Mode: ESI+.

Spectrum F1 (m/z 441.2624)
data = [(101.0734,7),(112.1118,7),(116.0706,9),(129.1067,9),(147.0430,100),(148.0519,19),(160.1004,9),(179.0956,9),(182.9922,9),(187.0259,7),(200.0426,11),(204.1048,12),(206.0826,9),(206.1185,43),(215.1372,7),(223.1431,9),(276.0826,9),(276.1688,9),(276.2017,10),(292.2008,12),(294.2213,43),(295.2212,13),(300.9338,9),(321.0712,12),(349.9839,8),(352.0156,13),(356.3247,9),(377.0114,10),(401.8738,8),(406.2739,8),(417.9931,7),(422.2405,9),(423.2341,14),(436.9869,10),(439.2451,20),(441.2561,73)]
Fragments with one fitting formula: 116.0706 C5H10NO2+, 112.1118 C7H14N+. Formula: undetermined. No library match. Retention time: 161 s.

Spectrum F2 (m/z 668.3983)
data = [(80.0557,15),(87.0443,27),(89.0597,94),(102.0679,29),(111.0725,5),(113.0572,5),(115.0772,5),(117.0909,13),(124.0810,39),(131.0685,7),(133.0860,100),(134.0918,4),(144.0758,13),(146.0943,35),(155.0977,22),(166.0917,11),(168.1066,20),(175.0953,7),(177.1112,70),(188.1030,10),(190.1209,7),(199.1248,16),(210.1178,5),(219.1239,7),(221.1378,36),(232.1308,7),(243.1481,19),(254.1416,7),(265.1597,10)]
Best ion formula, uncertain: C33H59NNaO11+. This ion alone may not settle the call. Retention time: 257 s.
Assigned peaks: 87.0443: C4H7O2+ | 89.0597: C4H9O2+ | 113.0572: C4H10NaO2+ | 117.0909: C6H13O2+ | 133.0860: C6H13O3+ | 146.0943: C8H13NNa+ | 175.0953: C8H15O4+ | 177.1112: C8H17O4+ | 190.1209: C10H17NNaO+ | 219.1239: C10H19O5+ | 221.1378: C10H21O5+ | 232.1308: C12H19NNaO2+ | 265.1597: C19H21O+

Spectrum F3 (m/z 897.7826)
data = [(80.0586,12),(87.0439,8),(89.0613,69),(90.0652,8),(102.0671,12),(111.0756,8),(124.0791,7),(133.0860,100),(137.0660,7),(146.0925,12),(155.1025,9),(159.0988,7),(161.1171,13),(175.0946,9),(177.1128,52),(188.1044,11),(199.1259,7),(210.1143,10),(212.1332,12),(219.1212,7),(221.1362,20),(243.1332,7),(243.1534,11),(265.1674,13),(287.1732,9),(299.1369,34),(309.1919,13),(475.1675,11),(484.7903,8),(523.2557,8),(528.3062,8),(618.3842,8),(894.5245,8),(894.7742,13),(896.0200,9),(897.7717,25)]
Fragments with one fitting formula: 87.0439 C4H7O2+. Formula: undetermined. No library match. Retention time: 258 s.

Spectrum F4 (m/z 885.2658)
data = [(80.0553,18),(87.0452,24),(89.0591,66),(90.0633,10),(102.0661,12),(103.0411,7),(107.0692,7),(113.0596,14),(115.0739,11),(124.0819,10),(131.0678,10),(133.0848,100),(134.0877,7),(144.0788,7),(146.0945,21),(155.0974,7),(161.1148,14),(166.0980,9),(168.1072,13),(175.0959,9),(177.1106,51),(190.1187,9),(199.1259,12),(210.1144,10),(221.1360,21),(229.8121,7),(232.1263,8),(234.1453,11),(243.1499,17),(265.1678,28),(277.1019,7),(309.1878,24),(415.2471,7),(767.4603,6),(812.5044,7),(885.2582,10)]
Fragments with one fitting formula: 107.0692 C4H11O3+, 89.0591 C4H9O2+, 87.0452 C4H7O2+. Often a marker: 89.0591 (polyethylene glycol unit); isomers are possible. Formula: undetermined. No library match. Retention time: 259 s.

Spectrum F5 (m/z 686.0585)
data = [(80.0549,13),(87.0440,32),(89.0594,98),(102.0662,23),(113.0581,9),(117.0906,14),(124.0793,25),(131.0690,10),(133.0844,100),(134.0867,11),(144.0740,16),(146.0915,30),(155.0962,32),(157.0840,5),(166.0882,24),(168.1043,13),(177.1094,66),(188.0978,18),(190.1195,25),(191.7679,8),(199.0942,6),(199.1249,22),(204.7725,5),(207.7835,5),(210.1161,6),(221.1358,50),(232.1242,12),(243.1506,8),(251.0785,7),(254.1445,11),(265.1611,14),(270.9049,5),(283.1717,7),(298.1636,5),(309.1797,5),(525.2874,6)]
Fragments with one fitting formula: 146.0915 C5H12N3O2+, 89.0594 C4H9O2+, 87.0440 C4H7O2+. Often a marker: 89.0594 (polyethylene glycol unit); isomers are possible. Formula: undetermined. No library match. Retention time: 263 s.

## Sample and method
Sample origin: Homo sapiens
MS platform: impact
Time: day 6
Clinical group: healthy
Extract: ethanol-water (9:1)
Method: C18 reverse phase, ESI positive, Maxis Impact HD
Material: feces
Dataset: Malawi Legume Study
